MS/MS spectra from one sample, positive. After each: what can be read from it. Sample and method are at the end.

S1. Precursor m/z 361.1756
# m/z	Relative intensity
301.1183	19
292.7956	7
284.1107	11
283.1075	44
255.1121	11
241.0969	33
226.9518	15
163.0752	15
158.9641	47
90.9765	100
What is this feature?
Composition C19H25N2O5+; not identified further. A better scan would help confirm this. Much of the strong signal is not assigned to this ion. Elutes at 3.4 min.

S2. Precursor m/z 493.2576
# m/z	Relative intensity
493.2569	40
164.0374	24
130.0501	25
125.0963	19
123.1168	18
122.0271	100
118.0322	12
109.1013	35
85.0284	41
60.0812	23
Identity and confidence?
Ranked ion formulas (unconfirmed): C22H41N2O8S+ 0.56. If C22H41N2O8S+: main product ions: 164.0374 C5H10NO3S+, 130.0501 C5H8NO3+, 125.0963 C8H13O+, 123.1168 C9H15+, 122.0271 C3H8NO2S+, 118.0322 C4H8NOS+, 109.1013 C8H13+, 85.0284 C4H5O2+, 60.0812 C3H10N+. Elutes at 2.6 min.

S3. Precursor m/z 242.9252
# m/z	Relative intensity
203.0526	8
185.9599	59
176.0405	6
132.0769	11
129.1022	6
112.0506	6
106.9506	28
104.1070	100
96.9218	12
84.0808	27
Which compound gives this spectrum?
No annotation. Elutes at 0.2 min.

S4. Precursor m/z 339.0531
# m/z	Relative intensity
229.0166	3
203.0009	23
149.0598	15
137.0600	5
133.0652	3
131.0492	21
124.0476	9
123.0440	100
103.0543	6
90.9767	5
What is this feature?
Likely formula C15H14O7S ([M+H]+, ion C15H15O7S+). Confidence 0.75. Elutes at 3.3 min.
Peaks: 103.0543 C8H7+ | 123.0440 C7H7O2+ | 131.0492 C9H7O+ | 137.0600 C8H9O2+ | 149.0598 C9H9O2+ | 203.0009 C7H7O5S+
Ranked candidates for C15H14O7S [M+H]+: 0.05 O=S(=O)(O)Oc1cc(C2CCc3ccc(O)cc3O2)ccc1O (in silico) | 0.05 O=S(=O)(O)Oc1cccc(C2Oc3cc(O)ccc3CC2O)c1 | 0.04 O=S(=O)(O)Oc1ccc2c(c1)OC(c1ccc(O)c(O)c1)CC2 (in silico) | 0.86 not listed

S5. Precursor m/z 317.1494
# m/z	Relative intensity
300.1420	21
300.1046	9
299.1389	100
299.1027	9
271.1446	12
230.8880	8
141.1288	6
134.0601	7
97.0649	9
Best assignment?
Tentative composition C17H21N2O4+. Confidence 0.53. Elutes at 3.6 min.
Peaks: 97.0649 C6H9O+ | 134.0601 C8H8NO+ | 271.1446 C16H19N2O2+ | 299.1389 C17H19N2O3+

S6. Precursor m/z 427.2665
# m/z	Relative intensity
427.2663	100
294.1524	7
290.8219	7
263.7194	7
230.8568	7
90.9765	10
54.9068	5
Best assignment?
Tentative composition C21H40NaO7+. Another ion of the same compound would help confirm this. Elutes at 3.9 min.

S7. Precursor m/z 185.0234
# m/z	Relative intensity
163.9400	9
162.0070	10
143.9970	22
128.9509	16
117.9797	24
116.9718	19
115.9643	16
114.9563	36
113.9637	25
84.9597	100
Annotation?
Likely inorganic or metal-containing ion. Confidence 0.80. Elutes at 0.4 min.

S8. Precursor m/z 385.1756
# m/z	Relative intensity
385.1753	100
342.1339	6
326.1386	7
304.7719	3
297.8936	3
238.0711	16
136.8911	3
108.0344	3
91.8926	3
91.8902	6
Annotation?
Tentative composition C21H25N2O5+. Confidence 0.65. Elutes at 3.2 min.
Peaks: 238.0711 C11H12NO5+ | 326.1386 C19H20NO4+ | 342.1339 C19H20NO5+ | 385.1753 C21H25N2O5+ (precursor)

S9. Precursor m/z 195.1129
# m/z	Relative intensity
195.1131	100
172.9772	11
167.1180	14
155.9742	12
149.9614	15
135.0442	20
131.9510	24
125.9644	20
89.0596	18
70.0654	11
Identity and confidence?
Tentative composition C10H15N2O2+. Another ion of the same compound would help confirm this. Elutes at 0.4 min.

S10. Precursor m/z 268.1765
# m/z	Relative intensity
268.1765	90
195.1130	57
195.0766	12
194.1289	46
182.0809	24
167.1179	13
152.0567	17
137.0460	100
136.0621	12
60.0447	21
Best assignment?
Small ions: 167.1179 C9H15N2O+, 137.0460 C5H5N4O+, 136.0621 C5H6N5+, 60.0447 C2H6NO+. Elutes at 0.4 min.

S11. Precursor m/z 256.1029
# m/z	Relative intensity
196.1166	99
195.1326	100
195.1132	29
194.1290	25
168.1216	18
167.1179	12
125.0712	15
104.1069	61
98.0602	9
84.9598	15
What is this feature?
Composition C8H18NO8+; not identified further. A better scan would help confirm this. Elutes at 0.3 min.

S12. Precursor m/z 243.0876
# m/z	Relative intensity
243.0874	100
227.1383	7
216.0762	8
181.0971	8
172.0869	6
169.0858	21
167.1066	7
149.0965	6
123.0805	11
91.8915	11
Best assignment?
Tentative composition C12H11N4O2+. Elutes at 3.0 min.

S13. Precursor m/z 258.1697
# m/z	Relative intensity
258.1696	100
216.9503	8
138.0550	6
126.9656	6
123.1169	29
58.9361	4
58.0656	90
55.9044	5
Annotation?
Tentative composition C13H24NO4+. Confidence 0.74. Elutes at 0.9 min.
Peaks: 58.0656 C3H8N+ | 123.1169 C9H15+ | 138.0550 C7H8NO2+ | 258.1696 C13H24NO4+ (precursor)
Ranked candidates for C13H23NO4 [M+H]+: 0.12 4-oxo-4-(2,2,6,6-tetramethylpiperidin-4-yl)oxybutanoic acid, CC1(C)CC(OC(=O)CCC(=O)O)CC(C)(C)N1 | 0.88 not listed

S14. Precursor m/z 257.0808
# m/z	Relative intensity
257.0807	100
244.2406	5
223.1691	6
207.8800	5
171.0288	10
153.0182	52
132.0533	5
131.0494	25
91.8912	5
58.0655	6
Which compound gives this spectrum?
Likely formula C15H12O4 ([M+H]+, ion C15H13O4+). A better scan would help confirm this. Confidence 0.93. Elutes at 4.0 min.
Peaks: 131.0494 C9H7O+ | 153.0182 C7H5O4+ | 257.0807 C15H13O4+ (precursor)
Ranked candidates for C15H12O4 [M+H]+: 0.11 O=C1CC(=C2C=CCC=C2)Oc2cc(O)cc(O)c21 (in silico) | 0.07 O=C1C=C(O)CC(=O)C1=C(O)C=Cc1ccccc1 (in silico) | 0.82 not listed

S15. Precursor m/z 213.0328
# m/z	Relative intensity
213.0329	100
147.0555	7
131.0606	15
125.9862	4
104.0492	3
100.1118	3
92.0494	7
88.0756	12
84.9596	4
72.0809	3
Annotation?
Tentatively 1-methylbenzimidazole-2-sulfonic acid, Cn1c(S(=O)(=O)O)nc2ccccc21 (C8H8N2O3S, [M+H]+). Elutes at 2.1 min.

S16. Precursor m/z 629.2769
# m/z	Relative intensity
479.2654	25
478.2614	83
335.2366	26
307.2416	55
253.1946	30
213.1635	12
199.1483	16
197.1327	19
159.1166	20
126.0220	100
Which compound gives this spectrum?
Likely formula C26H45NO11S2 ([M+NH4]+, ion C26H49N2O11S2+). Likely class: Steroids and steroid derivatives. Confidence 0.82. Elutes at 3.3 min.
Peaks: 126.0220 C2H8NO3S+ | 159.1166 C12H15+ | 197.1327 C15H17+ | 199.1483 C15H19+ | 213.1635 C16H21+ | 253.1946 C19H25+

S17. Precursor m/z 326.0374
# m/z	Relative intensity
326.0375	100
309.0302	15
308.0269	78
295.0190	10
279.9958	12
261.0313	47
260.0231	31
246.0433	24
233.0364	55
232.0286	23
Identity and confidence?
[M+H]+ of C11H11N5O3S2, probably Urothion, CSc1c(C(O)CO)sc2nc3nc(N)[nH]c(=O)c3nc12. Confidence 0.76. Elutes at 1.6 min.
Peaks: 232.0286 C9H6N5OS+ | 233.0364 C9H7N5OS+• | 260.0231 C10H6N5O2S+ | 261.0313 C10H7N5O2S+• | 279.9958 C9H6N5O2S2+ | 295.0190 C10H9N5O2S2+• | 308.0269 C11H10N5O2S2+ | 326.0375 C11H12N5O3S2+ (precursor)
Ranked candidates for C11H11N5O3S2 [M+H]+: 0.76 Urothion, CSc1c(C(O)CO)sc2nc3nc(N)[nH]c(=O)c3nc12 | 0.24 not listed

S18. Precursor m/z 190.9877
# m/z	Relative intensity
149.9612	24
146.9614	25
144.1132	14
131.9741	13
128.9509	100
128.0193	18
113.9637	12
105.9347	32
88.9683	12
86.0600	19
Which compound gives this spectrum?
Likely inorganic or metal-containing ion. Confidence 0.80. Elutes at 0.3 min.

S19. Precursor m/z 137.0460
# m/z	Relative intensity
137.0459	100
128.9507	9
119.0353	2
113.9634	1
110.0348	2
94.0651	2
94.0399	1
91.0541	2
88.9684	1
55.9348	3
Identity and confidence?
Composition C5H5N4O+; not identified further. A better scan would help confirm this. Elutes at 0.3 min.

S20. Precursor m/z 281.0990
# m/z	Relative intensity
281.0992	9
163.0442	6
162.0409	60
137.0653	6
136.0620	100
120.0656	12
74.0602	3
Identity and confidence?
Tentatively 3-hydroxy-2-(7H-purin-6-ylcarbamoylamino)butanoic acid, CC(O)C(NC(=O)Nc1ncnc2nc[nH]c12)C(=O)O (C10H12N6O4, [M+H]+). Confidence 0.56. Elutes at 1.0 min.
Peaks: 120.0656 C4H10NO3+ | 136.0620 C5H6N5+ | 162.0409 C6H4N5O+ | 281.0992 C10H13N6O4+ (precursor)
Ranked candidates for C10H12N6O4 [M+H]+: 0.56 3-hydroxy-2-(7H-purin-6-ylcarbamoylamino)butanoic acid, CC(O)C(NC(=O)Nc1ncnc2nc[nH]c12)C(=O)O | 0.44 not listed

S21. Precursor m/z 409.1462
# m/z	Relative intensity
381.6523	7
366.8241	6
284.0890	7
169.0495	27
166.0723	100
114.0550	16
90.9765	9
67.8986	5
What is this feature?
Ranked ion formulas (unconfirmed): C16H21N6O7+ 0.13. Small ions: 169.0495 C8H9O4+, 166.0723 C6H8N5O+, 114.0550 C5H8NO2+. Elutes at 0.8 min.

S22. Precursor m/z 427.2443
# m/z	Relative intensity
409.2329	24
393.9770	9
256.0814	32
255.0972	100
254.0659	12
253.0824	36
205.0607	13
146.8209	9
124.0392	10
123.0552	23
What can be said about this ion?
Ranked ion formulas (unconfirmed): C21H35N2O7+ 0.52. If right, neutral C21H34N2O7, [M+H]+. If C21H35N2O7+: fragments: 409.2329 C21H33N2O6+, 256.0814 C11H14NO6+, 255.0972 C11H15N2O5+, 254.0659 C11H12NO6+, 253.0824 C11H13N2O5+, 205.0607 C10H9N2O3+, 124.0392 C6H6NO2+, 123.0552 C6H7N2O+. Precursor loses H2O to 409.2329. Elutes at 3.6 min.

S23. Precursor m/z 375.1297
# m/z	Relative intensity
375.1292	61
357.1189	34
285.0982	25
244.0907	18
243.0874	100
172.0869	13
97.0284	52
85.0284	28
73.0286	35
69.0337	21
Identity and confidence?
Likely formula C17H18N4O6 ([M+H]+, ion C17H19N4O6+). Likely class: Pteridines and derivatives. Confidence 0.97. Elutes at 2.5 min.
Peaks: 69.0337 C4H5O+ | 73.0286 C3H5O2+ | 85.0284 C4H5O2+ | 97.0284 C5H5O2+ | 172.0869 C10H10N3+ | 243.0874 C12H11N4O2+ | 285.0982 C14H13N4O3+ | 357.1189 C17H17N4O5+ | 375.1292 C17H19N4O6+ (precursor)
Ranked candidates for C17H18N4O6 [M+H]+: 0.30 Vitamin B2 aldehyde, Cc1cc2nc3c(=O)[nH]c(=O)nc-3n(CC(O)C(O)C(O)C=O)c2cc1C | 0.14 Cc1cc2nc3c(=O)[nH]c(=O)nc-3n(CC3OC(O)C(O)C3O)c2cc1C | 0.56 not listed

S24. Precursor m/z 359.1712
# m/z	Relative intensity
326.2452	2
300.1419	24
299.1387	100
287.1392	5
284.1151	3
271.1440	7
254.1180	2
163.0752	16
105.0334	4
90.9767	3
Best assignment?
Ranked ion formulas (unconfirmed): C18H23N4O4+ 0.33. Elutes at 3.6 min.

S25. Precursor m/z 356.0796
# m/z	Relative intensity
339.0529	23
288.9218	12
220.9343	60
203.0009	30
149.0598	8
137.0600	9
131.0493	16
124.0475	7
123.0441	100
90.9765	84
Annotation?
Tentative composition C15H18NO7S+. Another ion of the same compound would help confirm this. Confidence 0.72. Elutes at 3.3 min.
Peaks: 123.0441 C7H7O2+ | 131.0493 C9H7O+ | 137.0600 C8H9O2+ | 149.0598 C9H9O2+ | 203.0009 C7H7O5S+ | 339.0529 C15H15O7S+

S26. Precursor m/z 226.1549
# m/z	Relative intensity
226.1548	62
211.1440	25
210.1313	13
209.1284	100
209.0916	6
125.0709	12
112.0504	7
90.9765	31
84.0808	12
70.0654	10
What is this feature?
Likely formula C11H19N3O2 ([M+H]+, ion C11H20N3O2+). Confidence 0.83. Elutes at 0.4 min.
Peaks: 70.0654 C4H8N+ | 84.0808 C5H10N+ | 112.0504 C4H6N3O+ | 125.0709 C6H9N2O+ | 209.1284 C11H17N2O2+ | 226.1548 C11H20N3O2+ (precursor)
Ranked candidates for C11H19N3O2 [M+H]+: 0.35 NCCCCC1NC(=O)C2CCCN2C1=O | 0.65 not listed

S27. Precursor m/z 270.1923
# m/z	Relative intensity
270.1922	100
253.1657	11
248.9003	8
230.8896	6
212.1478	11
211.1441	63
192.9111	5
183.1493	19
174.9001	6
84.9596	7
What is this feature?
[M+H]+ of C12H23N5O2; a weak lead is cyclo(L-Leu-Arg), CC(C)CC1NC(=O)C(CCCNC(=N)N)NC1=O or something close to it. Confidence 0.50. Elutes at 0.7 min.
Peaks: 183.1493 C10H19N2O+ | 211.1441 C11H19N2O2+ | 253.1657 C12H21N4O2+ | 270.1922 C12H24N5O2+ (precursor)
Ranked candidates for C12H23N5O2 [M+H]+: 0.36 cyclo(L-Leu-Arg), CC(C)CC1NC(=O)C(CCCNC(=N)N)NC1=O | 0.08 CCC(C)C1NC(=O)C(CCCNC(=N)N)NC1=O (in silico) | 0.56 not listed

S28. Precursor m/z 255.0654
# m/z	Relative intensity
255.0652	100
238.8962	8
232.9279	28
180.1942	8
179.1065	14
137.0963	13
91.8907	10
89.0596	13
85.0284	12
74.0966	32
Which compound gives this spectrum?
Tentative composition C15H11O4+. A better scan would help confirm this. Elutes at 3.0 min.

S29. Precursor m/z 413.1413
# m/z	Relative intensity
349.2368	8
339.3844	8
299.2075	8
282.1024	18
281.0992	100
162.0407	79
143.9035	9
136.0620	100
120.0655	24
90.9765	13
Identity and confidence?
Tentatively N6-Threonylcarbamoyladenosine, CC(O)C(NC(=O)Nc1ncnc2c1ncn2C1OC(CO)C(O)C1O)C(=O)O (C15H20N6O8, [M+H]+). Another ion of the same compound would help confirm this. Confidence 0.66. Elutes at 2.1 min.
Peaks: 120.0655 C4H10NO3+ | 136.0620 C5H6N5+ | 162.0407 C6H4N5O+ | 281.0992 C10H13N6O4+

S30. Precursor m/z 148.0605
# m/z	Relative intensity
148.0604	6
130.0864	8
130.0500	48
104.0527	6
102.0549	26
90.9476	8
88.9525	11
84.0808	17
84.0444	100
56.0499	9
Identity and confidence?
[M+H]+ of C5H9NO4, probably glutamic acid, NC(CCC(=O)O)C(=O)O. Confidence 0.89. Elutes at 0.3 min.
Peaks: 56.0499 C3H6N+ | 84.0444 C4H6NO+ | 102.0549 C4H8NO2+ | 130.0500 C5H8NO3+ | 148.0604 C5H10NO4+ (precursor)
Ranked candidates for C5H9NO4 [M+H]+: 0.89 glutamic acid, NC(CCC(=O)O)C(=O)O | 0.11 not listed

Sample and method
Species: Mus sp.
Acquired on: Q Exactive
Preparation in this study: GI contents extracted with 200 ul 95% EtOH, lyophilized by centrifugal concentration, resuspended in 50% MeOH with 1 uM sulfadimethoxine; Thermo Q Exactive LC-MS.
Sample metadata: material: large intestine lumen contents
Title: Mice GI lumen contents
